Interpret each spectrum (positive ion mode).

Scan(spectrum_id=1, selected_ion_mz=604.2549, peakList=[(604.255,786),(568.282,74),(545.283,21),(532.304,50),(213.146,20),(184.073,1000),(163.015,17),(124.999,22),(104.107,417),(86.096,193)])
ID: Low-mass fragments fit 104.107 C5H14NO+, 86.096 C5H12N+. Possible markers: 104.107 (choline). Tentative formulas, best first: C29H43NNaO9S+ 0.10. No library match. RT = 13.5 min

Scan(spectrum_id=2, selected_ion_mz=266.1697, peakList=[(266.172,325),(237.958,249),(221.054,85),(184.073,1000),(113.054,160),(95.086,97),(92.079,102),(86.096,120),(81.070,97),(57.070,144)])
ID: Low-mass fragments fit 95.086 C7H11+, 86.096 C5H12N+, 81.070 C6H9+, 57.070 C4H9+. Formula: undetermined. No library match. RT = 13.5 min

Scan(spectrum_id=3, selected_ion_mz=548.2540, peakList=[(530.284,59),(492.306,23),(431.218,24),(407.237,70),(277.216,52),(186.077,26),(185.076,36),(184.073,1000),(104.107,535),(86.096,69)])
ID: Low-mass fragments fit 104.107 C5H14NO+, 86.096 C5H12N+. Possible markers: 104.107 (choline). Formula: undetermined. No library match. RT = 13.5 min

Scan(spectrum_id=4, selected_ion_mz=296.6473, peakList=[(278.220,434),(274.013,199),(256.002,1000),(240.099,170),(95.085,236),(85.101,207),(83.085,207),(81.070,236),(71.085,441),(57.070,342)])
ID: Low-mass fragments fit 95.085 C7H11+, 85.101 C6H13+, 83.085 C6H11+, 81.070 C6H9+, 71.085 C5H11+, 57.070 C4H9+. Formula: undetermined. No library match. RT = 13.5 min

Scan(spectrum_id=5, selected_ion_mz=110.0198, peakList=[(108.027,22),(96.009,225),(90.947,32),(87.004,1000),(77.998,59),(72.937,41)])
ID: Probably not a sample metabolite as such: magnesium adduct ion, MgC2H4N3O+. Confidence 0.92. RT = 13.5 min

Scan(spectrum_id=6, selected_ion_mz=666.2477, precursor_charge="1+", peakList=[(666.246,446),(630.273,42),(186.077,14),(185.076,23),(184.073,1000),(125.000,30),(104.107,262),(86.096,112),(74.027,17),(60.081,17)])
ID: Low-mass fragments fit 104.107 C5H14NO+, 86.096 C5H12N+. Possible markers: 104.107 (choline). Formula: undetermined. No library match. RT = 13.5 min

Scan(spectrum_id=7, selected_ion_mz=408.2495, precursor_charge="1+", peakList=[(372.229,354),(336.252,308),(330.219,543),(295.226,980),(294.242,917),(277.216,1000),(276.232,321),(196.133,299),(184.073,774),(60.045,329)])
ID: Losses from the precursor: 2 H2O to 372.229. Tentative formulas, best first: C19H39NO6P+ 0.61; C21H34N3O5+ 0.23. If right, neutral C19H38NO6P, [M+H]+. If C19H39NO6P+: fragment formulas: 372.229 C19H35NO4P+, 330.219 C17H33NO3P+, 295.226 C18H31O3+, 294.242 C18H32NO2+, 277.216 C18H29O2+, 276.232 C18H30NO+, 196.133 C11H18NO2+, 184.073 C5H15NO4P+, 60.045 C2H6NO+. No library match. RT = 13.5 min

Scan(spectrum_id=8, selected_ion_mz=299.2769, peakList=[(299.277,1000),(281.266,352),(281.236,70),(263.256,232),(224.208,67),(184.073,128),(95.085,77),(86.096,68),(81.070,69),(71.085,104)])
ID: Losses from the precursor: H2O to 281.266, 2 H2O to 263.256. Low-mass fragments fit 95.085 C7H11+, 86.096 C5H12N+, 81.070 C6H9+, 71.085 C5H11+. Formula: undetermined. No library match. RT = 13.5 min

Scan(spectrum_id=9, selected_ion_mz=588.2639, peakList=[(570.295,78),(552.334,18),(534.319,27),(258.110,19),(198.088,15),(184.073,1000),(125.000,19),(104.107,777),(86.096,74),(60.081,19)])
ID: Low-mass fragments fit 104.107 C5H14NO+, 86.096 C5H12N+. Possible markers: 104.107 (choline). Tentative formulas, best first: C27H42NO13+ 0.76. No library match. RT = 13.5 min

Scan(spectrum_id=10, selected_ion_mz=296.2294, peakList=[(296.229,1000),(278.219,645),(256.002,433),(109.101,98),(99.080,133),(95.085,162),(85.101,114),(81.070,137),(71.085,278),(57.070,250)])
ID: Losses from the precursor: H2O to 278.219. Low-mass fragments fit 99.080 C6H11O+, 95.085 C7H11+, 85.101 C6H13+, 81.070 C6H9+, 71.085 C5H11+, 57.070 C4H9+. Formula: undetermined. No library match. RT = 13.5 min

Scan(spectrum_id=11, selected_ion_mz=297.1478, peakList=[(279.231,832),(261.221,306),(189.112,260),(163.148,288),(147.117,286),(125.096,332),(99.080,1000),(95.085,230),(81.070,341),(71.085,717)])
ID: Tentative composition C19H21O3+. This spectrum alone may not be enough to confirm it. Confidence 0.61. RT = 13.5 min.
Candidates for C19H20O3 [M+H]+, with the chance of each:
- Platyphyllenone, O=C(C=CCCc1ccc(O)cc1)CCc1ccc(O)cc1 (0.20)
- not listed (0.80)
Annotated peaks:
- 147.117 C11H15+
- 125.096 C8H13O+
- 99.080 C6H11O+
- 95.085 C7H11+
- 81.070 C6H9+
- 71.085 C5H11+

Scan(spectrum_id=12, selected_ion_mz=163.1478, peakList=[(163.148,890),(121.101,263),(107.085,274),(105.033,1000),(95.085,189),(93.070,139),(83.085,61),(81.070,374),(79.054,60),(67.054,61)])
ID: Composition C12H19+; not identified further. Confidence 0.99. RT = 13.5 min.
Annotated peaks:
- 163.148 C12H19+ precursor
- 121.101 C9H13+ (C3H6 lost)
- 107.085 C8H11+ (C4H8 lost)
- 95.085 C7H11+ (C5H8 lost)
- 93.070 C7H9+ (C5H10 lost)
- 83.085 C6H11+ (C6H8 lost)
- 81.070 C6H9+ (C6H10 lost)
- 79.054 C6H7+ (C6H12 lost)
- 67.054 C5H7+ (C7H12 lost)

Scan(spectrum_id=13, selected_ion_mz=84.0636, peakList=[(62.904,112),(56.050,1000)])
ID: Ion C4H7N2+, likely [M+H]+ of C4H6N2; structure open. What was isolated is the M+1 isotope of that ion. Confidence 0.80. RT = 13.6 min

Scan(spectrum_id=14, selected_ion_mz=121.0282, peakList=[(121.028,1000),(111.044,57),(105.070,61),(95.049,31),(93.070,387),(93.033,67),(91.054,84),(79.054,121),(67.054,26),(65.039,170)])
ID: Composition C7H5O2+; not identified further. RT = 13.6 min

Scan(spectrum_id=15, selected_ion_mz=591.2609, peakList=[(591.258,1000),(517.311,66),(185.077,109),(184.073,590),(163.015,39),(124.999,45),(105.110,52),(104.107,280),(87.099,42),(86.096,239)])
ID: Low-mass fragments fit 104.107 C5H14NO+, 86.096 C5H12N+. Possible markers: 104.107 (choline). Formula: undetermined. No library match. RT = 13.6 min

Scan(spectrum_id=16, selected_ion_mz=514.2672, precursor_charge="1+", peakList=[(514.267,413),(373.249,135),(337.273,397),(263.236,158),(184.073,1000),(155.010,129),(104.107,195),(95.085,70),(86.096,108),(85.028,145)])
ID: Losses from the precursor: C2H8NO4P to 373.249. Low-mass fragments fit 104.107 C5H14NO+, 95.085 C7H11+, 86.096 C5H12N+, 85.028 C4H5O2+. Possible markers: 104.107 (choline). Formula: undetermined. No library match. RT = 13.6 min

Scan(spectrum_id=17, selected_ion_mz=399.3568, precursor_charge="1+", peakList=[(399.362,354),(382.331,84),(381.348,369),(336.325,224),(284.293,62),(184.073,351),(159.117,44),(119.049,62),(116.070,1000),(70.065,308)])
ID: Low-mass fragments fit 116.070 C5H10NO2+, 70.065 C4H8N+. Possible markers: 70.065 (proline immonium). Formula: undetermined. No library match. RT = 13.6 min

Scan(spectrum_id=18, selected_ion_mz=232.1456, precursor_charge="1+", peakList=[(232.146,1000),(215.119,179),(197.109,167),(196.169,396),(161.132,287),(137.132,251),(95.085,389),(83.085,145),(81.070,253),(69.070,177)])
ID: Losses from the precursor: NH3 to 215.119, H2O + NH3 to 197.109, HCl to 196.169. Low-mass fragments fit 161.132 C12H17+, 137.132 C10H17+, 95.085 C7H11+, 83.085 C6H11+, 81.070 C6H9+, 69.070 C5H9+. Tentative formulas, best first: C12H23ClNO+ 0.10. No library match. RT = 13.6 min

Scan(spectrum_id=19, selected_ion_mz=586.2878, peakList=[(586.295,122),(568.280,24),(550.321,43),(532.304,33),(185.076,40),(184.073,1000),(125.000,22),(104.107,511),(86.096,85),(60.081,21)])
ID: Low-mass fragments fit 104.107 C5H14NO+, 86.096 C5H12N+. Possible markers: 104.107 (choline). Tentative formulas, best first: C32H41N3NaO6+ 0.10. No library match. RT = 13.6 min

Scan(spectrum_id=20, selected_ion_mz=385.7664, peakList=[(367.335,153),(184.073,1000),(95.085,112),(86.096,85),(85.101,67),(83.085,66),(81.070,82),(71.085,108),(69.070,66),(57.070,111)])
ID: Low-mass fragments fit 95.085 C7H11+, 86.096 C5H12N+, 85.101 C6H13+, 83.085 C6H11+, 81.070 C6H9+, 71.085 C5H11+, 69.070 C5H9+, 57.070 C4H9+. Formula: undetermined. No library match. RT = 13.6 min

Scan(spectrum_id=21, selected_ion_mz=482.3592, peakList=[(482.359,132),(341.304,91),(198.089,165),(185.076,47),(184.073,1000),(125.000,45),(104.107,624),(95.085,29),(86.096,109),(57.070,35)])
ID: Probably LPC O-16:0, C24H52NO6P, as [M+H]+. Confidence 0.73. RT = 13.6 min.
Annotated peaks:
- 482.359 C24H53NO6P+ precursor
- 341.304 C21H41O3+
- 198.089 C6H17NO4P+
- 184.073 C5H15NO4P+
- 125.000 C2H6O4P+
- 104.107 C5H14NO+
- 86.096 C5H12N+

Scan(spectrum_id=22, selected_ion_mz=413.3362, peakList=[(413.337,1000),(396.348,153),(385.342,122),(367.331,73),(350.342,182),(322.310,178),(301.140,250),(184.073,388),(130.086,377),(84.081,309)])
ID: Losses from the precursor: CO to 385.342, CH2O2 to 367.331. Low-mass fragments fit 130.086 C6H12NO2+, 84.081 C5H10N+. Possible markers: 84.081 (lysine or pipecolate immonium). Formula: undetermined. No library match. RT = 13.6 min

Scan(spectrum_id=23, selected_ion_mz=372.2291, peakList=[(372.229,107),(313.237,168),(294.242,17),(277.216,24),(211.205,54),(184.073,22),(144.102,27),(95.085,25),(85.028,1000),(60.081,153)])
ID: Tentative formulas, best first: C19H35NO4P+ 0.58. If right, neutral C19H34NO4P, [M+H]+. If C19H35NO4P+: fragment formulas: 211.205 C14H27O+, 60.081 C3H10N+. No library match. RT = 13.6 min

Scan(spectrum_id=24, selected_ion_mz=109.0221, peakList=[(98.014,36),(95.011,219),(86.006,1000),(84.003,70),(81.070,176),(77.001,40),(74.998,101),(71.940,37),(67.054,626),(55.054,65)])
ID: Formula: undetermined. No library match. RT = 13.7 min

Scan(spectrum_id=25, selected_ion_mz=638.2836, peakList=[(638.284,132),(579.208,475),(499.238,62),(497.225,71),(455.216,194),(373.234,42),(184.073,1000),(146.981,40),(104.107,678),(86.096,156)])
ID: Low-mass fragments fit 104.107 C5H14NO+, 86.096 C5H12N+. Possible markers: 104.107 (choline). Formula: undetermined. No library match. RT = 13.7 min

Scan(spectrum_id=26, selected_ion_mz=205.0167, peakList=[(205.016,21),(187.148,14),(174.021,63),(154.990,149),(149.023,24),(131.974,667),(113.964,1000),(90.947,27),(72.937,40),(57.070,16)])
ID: Likely inorganic or metal-containing ion. Confidence 0.80. RT = 13.7 min

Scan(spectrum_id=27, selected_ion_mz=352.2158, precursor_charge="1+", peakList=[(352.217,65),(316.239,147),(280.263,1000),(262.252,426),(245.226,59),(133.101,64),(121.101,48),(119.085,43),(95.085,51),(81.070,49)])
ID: Tentative composition C18H36Cl2NO+. This ion alone may not settle the call. Much of the strong signal is not assigned to this ion. RT = 13.7 min

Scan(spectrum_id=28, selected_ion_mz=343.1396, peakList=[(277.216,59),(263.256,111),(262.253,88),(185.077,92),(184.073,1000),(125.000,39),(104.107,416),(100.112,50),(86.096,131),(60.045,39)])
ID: Low-mass fragments fit 104.107 C5H14NO+, 100.112 C6H14N+, 86.096 C5H12N+. Possible markers: 104.107 (choline). Tentative formulas, best first: C17H19N4O4+ 0.40. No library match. RT = 13.7 min

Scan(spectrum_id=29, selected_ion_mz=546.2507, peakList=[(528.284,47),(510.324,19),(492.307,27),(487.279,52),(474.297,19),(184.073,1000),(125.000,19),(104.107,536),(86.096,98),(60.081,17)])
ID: Low-mass fragments fit 104.107 C5H14NO+, 86.096 C5H12N+. Possible markers: 104.107 (choline). Formula: undetermined. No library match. RT = 13.7 min

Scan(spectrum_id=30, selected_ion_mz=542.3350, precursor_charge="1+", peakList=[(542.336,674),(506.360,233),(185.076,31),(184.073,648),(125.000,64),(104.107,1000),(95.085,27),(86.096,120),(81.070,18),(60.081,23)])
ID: Losses from the precursor: HCl to 506.360. Low-mass fragments fit 104.107 C5H14NO+, 86.096 C5H12N+. Possible markers: 104.107 (choline). Formula: undetermined. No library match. RT = 13.7 min

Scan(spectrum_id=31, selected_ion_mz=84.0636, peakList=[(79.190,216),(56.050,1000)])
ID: Ion C4H7N2+, likely [M+H]+ of C4H6N2; structure open. Likely class: Azoles. What was isolated is the M+1 isotope of that ion. Confidence 0.93. RT = 13.7 min

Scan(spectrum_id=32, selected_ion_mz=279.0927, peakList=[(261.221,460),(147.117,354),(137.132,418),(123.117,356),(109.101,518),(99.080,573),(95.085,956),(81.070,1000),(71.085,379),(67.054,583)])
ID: Composition C18H16OP+; not identified further. RT = 13.7 min

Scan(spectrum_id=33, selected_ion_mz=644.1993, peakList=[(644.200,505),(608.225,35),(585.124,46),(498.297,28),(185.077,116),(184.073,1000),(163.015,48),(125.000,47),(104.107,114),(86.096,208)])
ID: Low-mass fragments fit 104.107 C5H14NO+, 86.096 C5H12N+. Formula: undetermined. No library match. RT = 13.7 min

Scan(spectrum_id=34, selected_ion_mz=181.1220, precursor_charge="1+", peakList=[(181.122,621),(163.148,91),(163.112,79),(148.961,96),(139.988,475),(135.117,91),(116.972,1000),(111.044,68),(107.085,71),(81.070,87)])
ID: Composition C11H17O2+; not identified further. This scan alone may not settle the call. Much of the strong signal is not assigned to this ion. RT = 13.7 min

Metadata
Species: Homo sapiens
Preparation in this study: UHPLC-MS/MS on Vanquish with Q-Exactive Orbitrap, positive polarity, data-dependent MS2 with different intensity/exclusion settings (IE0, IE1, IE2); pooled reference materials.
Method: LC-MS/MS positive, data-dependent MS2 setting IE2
Material: serum
Project: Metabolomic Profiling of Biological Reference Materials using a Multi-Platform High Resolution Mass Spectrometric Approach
